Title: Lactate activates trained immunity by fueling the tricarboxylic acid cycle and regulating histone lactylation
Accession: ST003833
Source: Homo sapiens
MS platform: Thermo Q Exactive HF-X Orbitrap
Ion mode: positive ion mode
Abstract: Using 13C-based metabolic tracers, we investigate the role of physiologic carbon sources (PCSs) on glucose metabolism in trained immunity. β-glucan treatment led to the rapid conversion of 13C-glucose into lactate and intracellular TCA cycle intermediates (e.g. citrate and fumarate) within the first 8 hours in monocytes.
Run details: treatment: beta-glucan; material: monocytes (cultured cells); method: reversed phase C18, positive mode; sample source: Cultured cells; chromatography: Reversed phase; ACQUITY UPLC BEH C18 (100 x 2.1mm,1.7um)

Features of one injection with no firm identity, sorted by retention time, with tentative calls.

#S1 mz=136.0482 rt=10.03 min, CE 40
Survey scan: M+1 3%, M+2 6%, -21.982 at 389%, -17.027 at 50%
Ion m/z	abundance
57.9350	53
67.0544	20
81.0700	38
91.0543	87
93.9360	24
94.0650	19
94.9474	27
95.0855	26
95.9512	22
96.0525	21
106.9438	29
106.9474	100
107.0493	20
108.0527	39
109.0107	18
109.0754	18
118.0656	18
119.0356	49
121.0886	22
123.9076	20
The ion is C4H7N3NaO+. This ion alone may not settle the call.

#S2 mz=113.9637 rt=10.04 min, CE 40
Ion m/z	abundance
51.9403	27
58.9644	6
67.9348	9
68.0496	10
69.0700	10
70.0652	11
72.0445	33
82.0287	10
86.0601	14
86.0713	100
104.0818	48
No confident match or formula. The spectrum may be mixed.

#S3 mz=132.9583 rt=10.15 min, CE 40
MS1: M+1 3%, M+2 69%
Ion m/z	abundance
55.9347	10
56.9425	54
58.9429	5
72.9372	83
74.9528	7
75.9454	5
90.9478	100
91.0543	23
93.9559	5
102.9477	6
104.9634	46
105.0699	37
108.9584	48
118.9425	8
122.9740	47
Reads as inorganic or metal-containing ion.

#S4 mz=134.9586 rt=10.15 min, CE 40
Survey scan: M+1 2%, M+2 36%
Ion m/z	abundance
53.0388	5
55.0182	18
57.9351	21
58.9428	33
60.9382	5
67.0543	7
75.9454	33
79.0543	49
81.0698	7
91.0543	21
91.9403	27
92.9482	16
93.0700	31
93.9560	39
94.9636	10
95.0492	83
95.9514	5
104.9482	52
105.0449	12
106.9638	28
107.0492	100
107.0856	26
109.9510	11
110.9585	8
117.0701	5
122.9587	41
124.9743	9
Reads as inorganic or metal-containing ion.

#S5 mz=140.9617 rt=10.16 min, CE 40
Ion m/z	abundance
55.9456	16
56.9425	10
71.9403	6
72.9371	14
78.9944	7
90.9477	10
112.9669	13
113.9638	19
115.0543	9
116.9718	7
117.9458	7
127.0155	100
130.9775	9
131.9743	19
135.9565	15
Reads as inorganic or metal-containing ion. The spectrum may be mixed.

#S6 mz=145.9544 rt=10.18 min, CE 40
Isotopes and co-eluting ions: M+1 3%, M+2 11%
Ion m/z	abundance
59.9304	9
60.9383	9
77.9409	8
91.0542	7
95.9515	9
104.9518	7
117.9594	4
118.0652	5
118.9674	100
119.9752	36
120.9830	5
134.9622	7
Reads as inorganic or metal-containing ion.

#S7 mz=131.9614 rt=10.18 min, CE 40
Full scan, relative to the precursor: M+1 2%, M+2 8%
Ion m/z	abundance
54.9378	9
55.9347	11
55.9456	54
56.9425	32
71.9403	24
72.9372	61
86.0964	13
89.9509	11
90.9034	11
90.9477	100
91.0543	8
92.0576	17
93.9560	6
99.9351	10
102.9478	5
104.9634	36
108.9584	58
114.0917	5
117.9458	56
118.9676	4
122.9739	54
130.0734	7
Reads as inorganic or metal-containing ion.

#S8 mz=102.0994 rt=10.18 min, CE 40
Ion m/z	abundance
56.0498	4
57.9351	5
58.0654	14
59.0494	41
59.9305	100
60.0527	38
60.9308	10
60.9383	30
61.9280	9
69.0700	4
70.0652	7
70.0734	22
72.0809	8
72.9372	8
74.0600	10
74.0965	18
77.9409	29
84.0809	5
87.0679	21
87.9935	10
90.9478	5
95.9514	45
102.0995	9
Losses from the precursor: C3H6 to 60.0527. The spectrum may be mixed.

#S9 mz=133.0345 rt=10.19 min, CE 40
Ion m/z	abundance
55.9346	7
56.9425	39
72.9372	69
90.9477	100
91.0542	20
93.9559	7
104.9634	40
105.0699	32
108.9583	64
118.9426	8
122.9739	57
Reads as inorganic or metal-containing ion. The spectrum may be mixed.

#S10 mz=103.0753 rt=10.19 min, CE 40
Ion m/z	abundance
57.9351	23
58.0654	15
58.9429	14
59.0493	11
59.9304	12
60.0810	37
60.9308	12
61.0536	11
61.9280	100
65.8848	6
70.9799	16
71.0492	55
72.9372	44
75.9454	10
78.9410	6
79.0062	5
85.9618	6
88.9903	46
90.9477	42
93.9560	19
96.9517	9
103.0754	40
Likely formula C5H10O2 ([M+H]+, ion C5H11O2+). Much of the strong signal is not assigned to this ion. The spectrum may be mixed.

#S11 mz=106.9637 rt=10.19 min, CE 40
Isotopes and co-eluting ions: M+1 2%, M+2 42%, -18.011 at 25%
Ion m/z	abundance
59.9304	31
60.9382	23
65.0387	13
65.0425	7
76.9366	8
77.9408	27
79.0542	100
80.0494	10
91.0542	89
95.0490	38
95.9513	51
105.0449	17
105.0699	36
Unknown.

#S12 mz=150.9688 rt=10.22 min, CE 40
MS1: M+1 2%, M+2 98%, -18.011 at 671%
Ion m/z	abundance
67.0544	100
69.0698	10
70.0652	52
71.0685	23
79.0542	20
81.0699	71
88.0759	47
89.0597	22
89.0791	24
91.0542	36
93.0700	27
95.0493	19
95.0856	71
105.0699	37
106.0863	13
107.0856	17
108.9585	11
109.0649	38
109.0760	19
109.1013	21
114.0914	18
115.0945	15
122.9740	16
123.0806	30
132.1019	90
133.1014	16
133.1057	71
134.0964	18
Losses from the precursor: CO to 122.9740, C2H2O to 108.9585.

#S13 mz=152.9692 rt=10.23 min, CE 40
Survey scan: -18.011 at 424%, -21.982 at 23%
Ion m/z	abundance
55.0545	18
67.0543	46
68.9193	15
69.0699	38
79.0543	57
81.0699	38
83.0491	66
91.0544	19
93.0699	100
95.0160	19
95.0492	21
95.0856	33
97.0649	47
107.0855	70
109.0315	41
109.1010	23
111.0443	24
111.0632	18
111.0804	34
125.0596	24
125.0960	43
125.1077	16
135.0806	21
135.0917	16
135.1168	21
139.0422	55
Unassigned.

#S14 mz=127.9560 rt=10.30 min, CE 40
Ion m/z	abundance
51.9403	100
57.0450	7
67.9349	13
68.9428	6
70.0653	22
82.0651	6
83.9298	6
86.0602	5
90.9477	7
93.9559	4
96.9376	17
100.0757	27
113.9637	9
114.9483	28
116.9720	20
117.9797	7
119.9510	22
Reads as inorganic or metal-containing ion. The spectrum may be mixed.

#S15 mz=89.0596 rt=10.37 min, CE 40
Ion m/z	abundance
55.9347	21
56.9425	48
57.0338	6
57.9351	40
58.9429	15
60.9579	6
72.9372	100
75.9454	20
Reads as inorganic or metal-containing ion. The spectrum may be mixed.

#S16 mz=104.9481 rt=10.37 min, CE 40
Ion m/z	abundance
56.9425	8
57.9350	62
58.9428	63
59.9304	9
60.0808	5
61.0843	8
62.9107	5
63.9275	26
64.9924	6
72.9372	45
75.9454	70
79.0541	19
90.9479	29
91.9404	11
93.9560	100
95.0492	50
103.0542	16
Reads as inorganic or metal-containing ion. The spectrum may be mixed.

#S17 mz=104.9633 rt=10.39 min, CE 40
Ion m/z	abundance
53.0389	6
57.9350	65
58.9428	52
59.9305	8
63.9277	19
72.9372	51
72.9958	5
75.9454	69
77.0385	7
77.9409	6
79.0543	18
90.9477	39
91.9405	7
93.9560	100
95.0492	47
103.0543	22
Reads as inorganic or metal-containing ion. The spectrum may be mixed.

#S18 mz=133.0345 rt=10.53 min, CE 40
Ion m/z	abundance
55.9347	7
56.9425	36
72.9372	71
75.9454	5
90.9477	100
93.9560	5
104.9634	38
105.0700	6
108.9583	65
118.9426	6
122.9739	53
Reads as inorganic or metal-containing ion. The spectrum may be mixed.

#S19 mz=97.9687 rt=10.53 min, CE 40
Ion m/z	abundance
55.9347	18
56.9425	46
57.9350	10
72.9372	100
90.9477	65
Reads as inorganic or metal-containing ion.
